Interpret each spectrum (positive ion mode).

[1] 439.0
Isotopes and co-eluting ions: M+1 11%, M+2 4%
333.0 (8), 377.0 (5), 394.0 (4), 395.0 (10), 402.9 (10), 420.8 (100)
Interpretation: Likely inorganic or metal-containing ion. This scan alone may not settle the call. Observed at 10.5 min. CE 35.

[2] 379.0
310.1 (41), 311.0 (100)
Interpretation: Likely inorganic or metal-containing ion. This scan alone may not settle the call. Observed at 10.2 min. CE 35.

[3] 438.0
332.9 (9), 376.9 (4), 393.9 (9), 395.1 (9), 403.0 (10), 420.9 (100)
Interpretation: Likely inorganic or metal-containing ion. Observed at 10.4 min. CE 35.

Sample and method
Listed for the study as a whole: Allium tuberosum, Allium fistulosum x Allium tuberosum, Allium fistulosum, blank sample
Instrument: LTQ-FT (Thermo Fisher Scientific)
This injection: organism: Allium tuberosum; tissue: leaf; cultivar: Kinumidori
Study: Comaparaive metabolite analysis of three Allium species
